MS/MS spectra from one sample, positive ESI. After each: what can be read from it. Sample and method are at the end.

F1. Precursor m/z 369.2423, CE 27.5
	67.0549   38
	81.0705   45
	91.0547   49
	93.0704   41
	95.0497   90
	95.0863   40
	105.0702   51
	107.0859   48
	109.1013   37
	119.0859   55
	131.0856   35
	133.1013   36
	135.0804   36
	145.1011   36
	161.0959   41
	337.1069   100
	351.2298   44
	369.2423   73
The ion is C24H33O3+.
Assigned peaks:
  67.0549 = C5H7+
  81.0705 = C6H9+
  91.0547 = C7H7+
  93.0704 = C7H9+
  95.0497 = C6H7O+
  95.0863 = C7H11+
  105.0702 = C8H9+
  107.0859 = C8H11+
  109.1013 = C8H13+
  119.0859 = C9H11+
  131.0856 = C10H11+
  133.1013 = C10H13+
  135.0804 = C9H11O+
  145.1011 = C11H13+
  161.0959 = C11H13O+
  369.2423 = precursor

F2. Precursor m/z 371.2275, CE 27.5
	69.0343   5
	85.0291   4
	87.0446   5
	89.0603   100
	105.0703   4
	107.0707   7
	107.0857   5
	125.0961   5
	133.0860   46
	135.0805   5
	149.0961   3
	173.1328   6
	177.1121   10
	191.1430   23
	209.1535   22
[M+H]+ of C16H34O9, probably Octaethylene glycol, OCCOCCOCCOCCOCCOCCOCCOCCO. Likely class: Organooxygen compounds.
Assigned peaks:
  69.0343 = C4H5O+
  85.0291 = C4H5O2+
  87.0446 = C4H7O2+
  89.0603 = C4H9O2+ from *CCOCCO
  105.0703 = C8H9+
  107.0707 = C4H11O3+ from *OCCOCCO
  107.0857 = C8H11+
  125.0961 = C8H13O+
  133.0860 = C6H13O3+ from *CCOCCOCCO
  135.0805 = C9H11O+
  173.1328 = C13H17+
  177.1121 = C8H17O4+ from *CCOCCOCCOCCO
  191.1430 = C13H19O+
  209.1535 = C13H21O2+
Structure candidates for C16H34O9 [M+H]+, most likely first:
  Octaethylene glycol, OCCOCCOCCOCCOCCOCCOCCOCCO (0.86)
  not listed (0.14)

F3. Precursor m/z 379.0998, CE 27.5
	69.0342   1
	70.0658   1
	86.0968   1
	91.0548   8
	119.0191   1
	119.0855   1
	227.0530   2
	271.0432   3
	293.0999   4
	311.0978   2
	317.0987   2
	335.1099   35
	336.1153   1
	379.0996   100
[M+Na]+ of C16H20O9; a weak lead is O=C(O)CC(=O)OCC1OC(OCc2ccccc2)C(O)C(O)C1O or something close to it.
Assigned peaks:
  91.0548 = C7H7+
  227.0530 = C8H12NaO6+
  271.0432 = C9H12NaO8+
  293.0999 = C13H18NaO6+ (C3H2O3 lost)
  335.1099 = C15H20NaO7+ (CO2 lost)
  379.0996 = precursor
Structure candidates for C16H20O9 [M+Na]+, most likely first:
  O=C(O)CC(=O)OCC1OC(OCc2ccccc2)C(O)C(O)C1O (0.52)
  not listed (0.48)

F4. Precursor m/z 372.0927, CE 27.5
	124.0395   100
Best ion formula, uncertain: C15H18NO10+.
Assigned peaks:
  124.0395 = C6H6NO2+

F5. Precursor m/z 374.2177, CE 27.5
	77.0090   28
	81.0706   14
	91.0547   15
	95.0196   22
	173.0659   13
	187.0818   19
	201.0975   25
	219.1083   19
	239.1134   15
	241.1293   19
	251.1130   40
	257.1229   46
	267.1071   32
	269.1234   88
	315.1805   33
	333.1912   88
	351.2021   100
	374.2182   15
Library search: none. No confident formula. By mass alone: 91.0547 C7H7+.

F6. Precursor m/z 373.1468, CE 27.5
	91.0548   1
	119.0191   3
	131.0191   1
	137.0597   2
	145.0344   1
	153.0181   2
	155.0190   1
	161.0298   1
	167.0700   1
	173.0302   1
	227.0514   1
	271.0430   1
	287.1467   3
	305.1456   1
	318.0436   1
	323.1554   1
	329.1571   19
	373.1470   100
Ion C15H26NaO9+, likely [M+Na]+ of C15H26O9; structure open.
Assigned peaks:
  91.0548 = C7H7+
  137.0597 = C8H9O2+
  153.0181 = C7H5O4+
  155.0190 = C3H7O7+
  167.0700 = C9H11O3+
  173.0302 = C3H9O8+
  271.0430 = C9H12NaO8+
  287.1467 = C12H24NaO6+ (C3H2O3 lost)
  329.1571 = C14H26NaO7+ (CO2 lost)
  373.1470 = precursor

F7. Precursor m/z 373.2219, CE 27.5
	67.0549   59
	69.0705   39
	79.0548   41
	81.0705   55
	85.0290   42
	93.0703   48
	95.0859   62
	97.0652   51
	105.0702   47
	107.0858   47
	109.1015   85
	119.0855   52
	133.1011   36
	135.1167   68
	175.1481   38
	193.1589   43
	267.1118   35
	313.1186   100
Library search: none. No confident formula. Precursor loses C6H12O6 to 193.1589. By mass alone: 135.1167 C10H15+, 133.1011 C10H13+, 119.0855 C9H11+, 109.1015 C8H13+, 107.0858 C8H11+, 105.0702 C8H9+, 97.0652 C6H9O+, 95.0859 C7H11+, 93.0703 C7H9+, 85.0290 C4H5O2+, 81.0705 C6H9+, 79.0548 C6H7+, 69.0705 C5H9+.

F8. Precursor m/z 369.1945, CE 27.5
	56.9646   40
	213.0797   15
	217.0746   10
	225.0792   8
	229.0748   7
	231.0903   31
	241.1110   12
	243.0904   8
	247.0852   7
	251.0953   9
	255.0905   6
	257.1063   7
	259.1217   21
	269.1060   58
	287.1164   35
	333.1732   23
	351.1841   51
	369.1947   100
Probably not a sample metabolite as such: calcium adduct ion, CaC18H33O5+.

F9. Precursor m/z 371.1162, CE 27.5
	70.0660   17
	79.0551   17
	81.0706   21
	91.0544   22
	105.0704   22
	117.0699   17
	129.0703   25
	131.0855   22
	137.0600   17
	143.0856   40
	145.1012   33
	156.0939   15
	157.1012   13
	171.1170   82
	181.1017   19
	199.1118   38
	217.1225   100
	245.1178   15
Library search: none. Tentative formulas, best first: C19H20N2O4P+, score 0.08. By mass alone: 171.1170 C13H15+, 157.1012 C12H13+, 145.1012 C11H13+, 143.0856 C11H11+, 137.0600 C8H9O2+, 131.0855 C10H11+, 129.0703 C10H9+, 117.0699 C9H9+, 105.0704 C8H9+, 91.0544 C7H7+.

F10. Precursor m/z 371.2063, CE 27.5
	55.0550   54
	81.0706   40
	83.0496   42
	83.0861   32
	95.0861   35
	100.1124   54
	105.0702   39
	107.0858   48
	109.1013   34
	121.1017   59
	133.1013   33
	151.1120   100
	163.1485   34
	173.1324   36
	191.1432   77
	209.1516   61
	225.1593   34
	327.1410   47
Ion C19H31O7+, likely [M+H]+ of C19H30O7; structure open.
Assigned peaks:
  55.0550 = C4H7+
  81.0706 = C6H9+
  83.0496 = C5H7O+
  83.0861 = C6H11+
  95.0861 = C7H11+
  105.0702 = C8H9+
  107.0858 = C8H11+
  109.1013 = C8H13+
  121.1017 = C9H13+
  133.1013 = C10H13+
  151.1120 = C10H15O+
  163.1485 = C12H19+
  173.1324 = C13H17+
  191.1432 = C13H19O+

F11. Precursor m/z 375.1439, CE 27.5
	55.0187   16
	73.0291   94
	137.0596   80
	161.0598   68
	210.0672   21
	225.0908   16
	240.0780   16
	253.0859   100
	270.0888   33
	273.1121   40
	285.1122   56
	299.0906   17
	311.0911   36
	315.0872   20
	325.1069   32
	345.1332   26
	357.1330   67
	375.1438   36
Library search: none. No confident formula. Precursor loses CH2O to 345.1332.

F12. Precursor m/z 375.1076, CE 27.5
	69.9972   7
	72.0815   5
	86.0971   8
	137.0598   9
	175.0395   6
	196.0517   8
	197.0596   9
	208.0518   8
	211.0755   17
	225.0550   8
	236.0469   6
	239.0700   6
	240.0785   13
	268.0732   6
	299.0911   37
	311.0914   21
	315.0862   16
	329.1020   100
Ion C19H19O8+, likely [M+H]+ of C19H18O8; structure open.
Assigned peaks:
  137.0598 = C8H9O2+
  175.0395 = C10H7O3+
  197.0596 = C13H9O2+
  211.0755 = C14H11O2+
  225.0550 = C14H9O3+
  239.0700 = C15H11O3+
  240.0785 = C15H12O3+•
  299.0911 = C17H15O5+ (C2H4O3 lost)
  311.0914 = C18H15O5+ (CH2O2 + H2O lost)
  315.0862 = C17H15O6+ (C2H4O2 lost)
  329.1020 = C18H17O6+ (CH2O2 lost)

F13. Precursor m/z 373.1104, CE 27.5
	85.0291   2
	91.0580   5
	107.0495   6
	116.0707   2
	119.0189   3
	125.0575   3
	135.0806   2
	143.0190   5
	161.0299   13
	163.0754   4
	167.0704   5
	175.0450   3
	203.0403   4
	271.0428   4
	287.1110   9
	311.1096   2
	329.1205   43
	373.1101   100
Ion C14H22NaO10+, likely [M+Na]+ of C14H22O10; structure open.
Assigned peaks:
  85.0291 = C4H5O2+
  107.0495 = C7H7O+
  125.0575 = C5H10NaO2+
  135.0806 = C9H11O+
  143.0190 = C2H7O7+
  163.0754 = C10H11O2+
  167.0704 = C9H11O3+
  203.0403 = C4H11O9+
  271.0428 = C9H12NaO8+
  287.1110 = C11H20NaO7+ (C3H2O3 lost)
  329.1205 = C13H22NaO8+ (CO2 lost)
  373.1101 = precursor

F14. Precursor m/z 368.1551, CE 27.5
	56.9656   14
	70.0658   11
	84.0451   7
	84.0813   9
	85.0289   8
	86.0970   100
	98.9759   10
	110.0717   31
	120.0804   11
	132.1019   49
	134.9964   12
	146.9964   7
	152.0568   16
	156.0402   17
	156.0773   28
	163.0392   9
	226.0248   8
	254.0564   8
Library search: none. No confident formula. By mass alone: 156.0773 C6H10N3O2+, 132.1019 C6H14NO2+, 110.0717 C5H8N3+, 86.0970 C5H12N+, 85.0289 C4H5O2+, 84.0813 C5H10N+, 84.0451 C4H6NO+.

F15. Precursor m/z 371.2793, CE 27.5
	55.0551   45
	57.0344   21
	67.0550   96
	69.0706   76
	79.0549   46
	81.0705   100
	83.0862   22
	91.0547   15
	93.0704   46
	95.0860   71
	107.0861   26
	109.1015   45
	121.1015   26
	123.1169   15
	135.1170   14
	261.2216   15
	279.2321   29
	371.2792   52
The ion is C21H39O5+.
Assigned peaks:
  55.0551 = C4H7+
  57.0344 = C3H5O+
  67.0550 = C5H7+
  69.0706 = C5H9+
  79.0549 = C6H7+
  81.0705 = C6H9+
  83.0862 = C6H11+
  91.0547 = C7H7+
  93.0704 = C7H9+
  95.0860 = C7H11+
  107.0861 = C8H11+
  109.1015 = C8H13+
  121.1015 = C9H13+
  123.1169 = C9H15+
  135.1170 = C10H15+
  261.2216 = C18H29O+
  279.2321 = C18H31O2+ (C3H8O3 lost)
  371.2792 = precursor

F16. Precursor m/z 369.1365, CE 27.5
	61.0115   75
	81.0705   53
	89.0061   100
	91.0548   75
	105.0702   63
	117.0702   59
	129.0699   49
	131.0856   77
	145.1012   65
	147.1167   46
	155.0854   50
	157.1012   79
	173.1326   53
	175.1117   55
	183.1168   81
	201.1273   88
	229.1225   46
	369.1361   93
Best ion formula, uncertain: C18H25O6S+.
Assigned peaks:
  61.0115 = C2H5S+
  81.0705 = C6H9+
  89.0061 = C3H5OS+
  91.0548 = C7H7+
  105.0702 = C8H9+
  117.0702 = C9H9+
  129.0699 = C10H9+
  131.0856 = C10H11+
  145.1012 = C11H13+
  147.1167 = C11H15+
  155.0854 = C12H11+
  157.1012 = C12H13+
  173.1326 = C13H17+
  175.1117 = C12H15O+
  183.1168 = C14H15+
  201.1273 = C14H17O+
  229.1225 = C15H17O2+
  369.1361 = precursor

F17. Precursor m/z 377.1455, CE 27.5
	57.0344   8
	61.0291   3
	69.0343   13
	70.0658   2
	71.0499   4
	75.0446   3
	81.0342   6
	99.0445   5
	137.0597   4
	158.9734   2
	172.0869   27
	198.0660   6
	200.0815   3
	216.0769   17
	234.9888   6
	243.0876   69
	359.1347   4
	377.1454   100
[M+H]+ of C17H20N4O6, probably Riboflavin, Cc1cc2nc3c(=O)[nH]c(=O)nc-3n(CC(O)C(O)C(O)CO)c2cc1C. Likely class: Pteridines and derivatives.
Assigned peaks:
  57.0344 = C3H5O+
  61.0291 = C2H5O2+
  69.0343 = C4H5O+
  71.0499 = C4H7O+
  75.0446 = C3H7O2+
  81.0342 = C5H5O+
  99.0445 = C5H7O2+
  137.0597 = C8H9O2+
  172.0869 = C10H10N3+
  198.0660 = C11H8N3O+
  200.0815 = C11H10N3O+
  216.0769 = C11H10N3O2+
  359.1347 = C17H19N4O5+ (H2O lost)
  377.1454 = precursor
Structure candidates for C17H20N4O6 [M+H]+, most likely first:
  Riboflavin, Cc1cc2nc3c(=O)[nH]c(=O)nc-3n(CC(O)C(O)C(O)CO)c2cc1C (0.89)
  Cc1cc2nc3[nH]c(=O)n(CC(O)C(O)C(O)CO)c(=O)c3nc2cc1C (0.03)
  not listed (0.08)

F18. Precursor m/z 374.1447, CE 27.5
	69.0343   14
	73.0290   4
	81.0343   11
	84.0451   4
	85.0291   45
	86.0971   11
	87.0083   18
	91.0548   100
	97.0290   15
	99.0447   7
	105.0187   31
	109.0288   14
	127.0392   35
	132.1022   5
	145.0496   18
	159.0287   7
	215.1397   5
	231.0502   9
[M+NH4]+ of C16H20O9; a weak lead is O=C(O)CC(=O)OCC1OC(OCc2ccccc2)C(O)C(O)C1O or something close to it. Likely class: Organooxygen compounds.
Assigned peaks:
  69.0343 = C4H5O+
  81.0343 = C5H5O+
  85.0291 = C4H5O2+
  87.0083 = C3H3O3+
  91.0548 = C7H7+
  97.0290 = C5H5O2+
  99.0447 = C5H7O2+
  105.0187 = C3H5O4+
  109.0288 = C6H5O2+
  127.0392 = C6H7O3+
  145.0496 = C6H9O4+
  159.0287 = C6H7O5+
  231.0502 = C9H11O7+
Structure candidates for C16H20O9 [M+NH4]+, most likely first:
  O=C(O)CC(=O)OCC1OC(OCc2ccccc2)C(O)C(O)C1O (0.55)
  not listed (0.45)

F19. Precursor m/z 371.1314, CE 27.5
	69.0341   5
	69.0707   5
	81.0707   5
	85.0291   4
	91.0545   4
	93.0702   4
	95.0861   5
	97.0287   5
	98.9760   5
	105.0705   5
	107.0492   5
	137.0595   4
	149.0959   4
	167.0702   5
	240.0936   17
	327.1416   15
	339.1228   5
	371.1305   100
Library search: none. No confident formula. Precursor loses CO2 to 327.1416. By mass alone: 107.0492 C7H7O+, 105.0705 C8H9+, 97.0287 C5H5O2+, 95.0861 C7H11+, 93.0702 C7H9+, 91.0545 C7H7+, 85.0291 C4H5O2+, 69.0341 C4H5O+.

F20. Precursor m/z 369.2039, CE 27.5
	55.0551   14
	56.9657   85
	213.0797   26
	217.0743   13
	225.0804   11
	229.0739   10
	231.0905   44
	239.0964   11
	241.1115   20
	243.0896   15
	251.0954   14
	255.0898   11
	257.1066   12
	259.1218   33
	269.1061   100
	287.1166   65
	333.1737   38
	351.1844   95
Likely metal adduct ion.

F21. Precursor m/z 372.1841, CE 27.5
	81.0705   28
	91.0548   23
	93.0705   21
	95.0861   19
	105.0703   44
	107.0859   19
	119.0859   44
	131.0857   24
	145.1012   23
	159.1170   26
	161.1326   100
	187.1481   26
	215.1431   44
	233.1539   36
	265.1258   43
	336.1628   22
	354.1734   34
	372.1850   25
Ion C18H30NO5S+, likely [M+H]+ of C18H29NO5S; structure open.
Assigned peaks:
  81.0705 = C6H9+
  91.0548 = C7H7+
  93.0705 = C7H9+
  95.0861 = C7H11+
  105.0703 = C8H9+
  107.0859 = C8H11+
  119.0859 = C9H11+
  131.0857 = C10H11+
  145.1012 = C11H13+
  159.1170 = C12H15+
  161.1326 = C12H17+
  187.1481 = C14H19+
  215.1431 = C15H19O+
  233.1539 = C15H21O2+
  265.1258 = C15H21O2S+
  336.1628 = C18H26NO3S+ (2 H2O lost)
  354.1734 = C18H28NO4S+ (H2O lost)
  372.1850 = precursor

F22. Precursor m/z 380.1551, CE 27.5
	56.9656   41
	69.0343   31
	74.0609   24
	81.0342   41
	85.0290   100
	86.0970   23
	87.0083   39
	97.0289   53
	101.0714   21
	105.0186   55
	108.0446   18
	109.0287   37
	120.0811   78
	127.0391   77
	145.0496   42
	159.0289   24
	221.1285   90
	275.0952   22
Best ion formula, uncertain: C15H26NO10+.
Assigned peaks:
  69.0343 = C4H5O+
  81.0342 = C5H5O+
  85.0290 = C4H5O2+
  87.0083 = C3H3O3+
  97.0289 = C5H5O2+
  105.0186 = C3H5O4+
  109.0287 = C6H5O2+
  127.0391 = C6H7O3+
  145.0496 = C6H9O4+
  159.0289 = C6H7O5+

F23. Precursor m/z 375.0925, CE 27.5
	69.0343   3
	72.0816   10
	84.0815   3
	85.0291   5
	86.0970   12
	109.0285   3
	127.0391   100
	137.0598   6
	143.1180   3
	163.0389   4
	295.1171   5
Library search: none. Tentative formulas, best first: C12H21N2NaO8P+, score 0.09. By mass alone: 127.0391 C6H7O3+, 86.0970 C5H12N+.

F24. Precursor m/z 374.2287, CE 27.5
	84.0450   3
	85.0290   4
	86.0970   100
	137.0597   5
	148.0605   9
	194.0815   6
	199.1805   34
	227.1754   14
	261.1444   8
[M+H]+ of C17H31N3O6; a weak lead is Ile-Ile-Glu, CCC(C)C(N)C(=O)NC(C(=O)NC(CCC(=O)O)C(=O)O)C(C)CC or something close to it.
Assigned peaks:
  86.0970 = C5H12N+
  137.0597 = C8H9O2+
  148.0605 = C5H10NO4+
  194.0815 = C10H12NO3+
  199.1805 = C11H23N2O+
  227.1754 = C12H23N2O2+
  261.1444 = C11H21N2O5+
Structure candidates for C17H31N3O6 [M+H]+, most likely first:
  Ile-Ile-Glu, CCC(C)C(N)C(=O)NC(C(=O)NC(CCC(=O)O)C(=O)O)C(C)CC (0.16)
  Leu-Leu-Glu, CC(C)CC(N)C(=O)NC(CC(C)C)C(=O)NC(CCC(=O)O)C(=O)O (0.10)
  Ile-Leu-Glu, CCC(C)C(N)C(=O)NC(CC(C)C)C(=O)NC(CCC(=O)O)C(=O)O (0.07)
  Leu-Ile-Glu, CCC(C)C(NC(=O)C(N)CC(C)C)C(=O)NC(CCC(=O)O)C(=O)O (0.05)
  not listed (0.62)

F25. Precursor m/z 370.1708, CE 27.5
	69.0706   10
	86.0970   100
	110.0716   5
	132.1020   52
Best ion formula, uncertain: C14H28NO10+. The call may need more than this one scan.
Assigned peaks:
  69.0706 = C5H9+

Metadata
Study organism: Taraxacum mongolicum
Mass spectrometer: Q Exactive
Study: Reference metabolome of Taraxacum mongolicum, several tissues, redundant spectra removed
